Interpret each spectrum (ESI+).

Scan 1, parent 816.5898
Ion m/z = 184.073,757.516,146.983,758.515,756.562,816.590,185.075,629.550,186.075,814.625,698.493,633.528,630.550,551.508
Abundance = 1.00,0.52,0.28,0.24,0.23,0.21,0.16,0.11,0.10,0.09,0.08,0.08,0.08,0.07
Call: Tentative composition C46H84NNaO7P+. Class: Glycerophospholipids. Confidence 0.85. Retention 8.1 min.
Peak formulas, by exact mass: 816.590 C46H84NNaO7P+ precursor; 757.516 C43H75NaO7P+ loss of C3H9N

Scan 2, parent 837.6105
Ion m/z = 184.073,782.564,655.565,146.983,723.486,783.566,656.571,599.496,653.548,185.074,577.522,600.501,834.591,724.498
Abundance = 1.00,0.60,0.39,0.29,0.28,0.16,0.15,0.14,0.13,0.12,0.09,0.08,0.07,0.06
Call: Tentative composition C47H86N2O8P+. Another ion of the same compound would help confirm this. Confidence 0.78. Retention 8.8 min.
Peak formulas, by exact mass: 723.486 C40H70NO8P+•; 656.571 C39H79NO4P+ loss of C8H7NO4; 600.501 C38H66NO4+

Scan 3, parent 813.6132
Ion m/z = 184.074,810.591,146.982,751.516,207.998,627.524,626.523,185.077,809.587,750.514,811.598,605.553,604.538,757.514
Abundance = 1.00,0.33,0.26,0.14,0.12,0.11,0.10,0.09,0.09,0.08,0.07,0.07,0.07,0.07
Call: Tentative composition C45H86N2O8P+. Another ion of the same compound would help confirm this. Confidence 0.65. Retention 9.8 min.
Peak formulas, by exact mass: 627.524 C36H72N2O4P+ loss of C9H14O4

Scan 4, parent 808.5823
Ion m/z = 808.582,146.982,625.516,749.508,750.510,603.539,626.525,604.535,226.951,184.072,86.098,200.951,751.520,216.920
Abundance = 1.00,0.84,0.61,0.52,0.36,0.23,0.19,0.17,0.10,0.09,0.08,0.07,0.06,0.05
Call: C44H84NNaO8P+; most likely C44H84NO8P as [M+Na]+. No structure assigned. Confidence 0.70. Retention 11.2 min.
Peak formulas, by exact mass: 808.582 C44H84NNaO8P+ precursor; 749.508 C41H75NaO8P+ loss of C3H9N; 603.539 C42H69NO+•

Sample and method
Instrument: maXis
Method: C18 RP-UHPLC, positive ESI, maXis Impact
Run type: blank
Study: Sytem wide MS class 2018 Food group 1 meat
